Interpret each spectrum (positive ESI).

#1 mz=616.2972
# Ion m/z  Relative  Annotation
70.0654  98  C4H8N+
72.0816  9  C4H10N+
84.0453  7  C4H6NO+
86.0973  36  C5H12N+
102.0560  7  C4H8NO2+
136.0776  13
155.0475  8
157.0998  7
172.0741  34
199.1110  7  C14H15O+
201.1270  9  C14H17O+
217.1181  100
218.1247  8  C7H16N5O3+
229.1544  35  C11H21N2O3+
269.0920  10  C15H13N2O3+
270.0760  10
287.0977  49
372.1929  10  C20H26N3O4+
Annotation: Tentative composition C25H42N7O11+. This scan alone may not settle the call. Retention 1.8 min.

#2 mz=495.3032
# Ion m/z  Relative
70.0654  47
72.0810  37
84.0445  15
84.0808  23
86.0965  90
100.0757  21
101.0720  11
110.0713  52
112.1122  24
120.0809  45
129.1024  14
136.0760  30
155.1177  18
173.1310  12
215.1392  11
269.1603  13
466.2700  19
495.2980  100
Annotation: Small ions: 120.0809 C8H10N+, 112.1122 C7H14N+, 101.0720 C4H9N2O+, 86.0965 C5H12N+, 84.0808 C5H10N+, 84.0445 C4H6NO+, 72.0810 C4H10N+, 70.0654 C4H8N+. Often a marker: 120.0809 (phenylalanine immonium), 86.0965 (leucine or isoleucine immonium), 84.0808 (lysine or pipecolate immonium); isomers are possible. Retention 2.3 min.

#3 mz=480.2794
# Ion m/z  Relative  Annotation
70.0654  76  C4H8N+
72.0810  35  C4H10N+
84.0445  13  C4H6NO+
86.0965  100  C5H12N+
102.0551  13  C4H8NO2+
110.0713  13
120.0809  55  C8H10N+
126.0221  48  C2H8NO3S+
136.0759  17  C8H10NO+
157.1339  14
166.0864  11  C9H12NO2+
187.1084  14
208.0644  14  C7H14NO4S+
221.1321  13  C17H17+
337.2511  15  C24H33O+ (C2H9NO4S lost)
462.2677  38  C26H40NO4S+ (H2O lost)
463.2732  12
480.2780  10  C26H42NO5S+ (precursor)
Annotation: Tentative composition C26H42NO5S+. May be an in-source fragment. Retention 2.7 min.

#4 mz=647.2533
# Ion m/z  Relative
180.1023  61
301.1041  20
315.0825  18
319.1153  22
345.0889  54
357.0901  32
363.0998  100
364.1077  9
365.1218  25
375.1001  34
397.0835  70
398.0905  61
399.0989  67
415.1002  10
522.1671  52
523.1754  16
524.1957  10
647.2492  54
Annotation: No confident match or formula. Retention 4.6 min.

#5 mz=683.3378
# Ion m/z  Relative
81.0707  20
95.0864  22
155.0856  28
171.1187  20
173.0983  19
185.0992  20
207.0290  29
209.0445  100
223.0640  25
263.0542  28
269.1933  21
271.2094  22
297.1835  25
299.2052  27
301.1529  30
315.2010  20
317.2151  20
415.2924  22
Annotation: Small ions: 155.0856 C12H11+, 95.0864 C7H11+, 81.0707 C6H9+. Retention 5.1 min.

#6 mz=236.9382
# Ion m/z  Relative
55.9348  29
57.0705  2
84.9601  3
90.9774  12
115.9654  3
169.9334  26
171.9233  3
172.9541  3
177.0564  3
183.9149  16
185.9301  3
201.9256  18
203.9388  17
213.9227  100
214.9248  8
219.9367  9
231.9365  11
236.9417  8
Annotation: Reads as inorganic or metal-containing ion. Retention 9.0 min.

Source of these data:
Sample origin: Mus musculus
Instrument: Q-Exactive
Preparation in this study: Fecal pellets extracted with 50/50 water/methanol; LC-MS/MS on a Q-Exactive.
Sample: setting: In chamber; dose: 6 weeks; time: collection 8; medium: high-fat diet; genotype: LDLR knockout; cage: 5; material: feces; latitude and longitude as deposited: 32.84 N, 117.26 W; treatment: intermittent hypoxia (IHH); extract: 50/50 water/methanol
Project: Mouse Fecal Metabolites
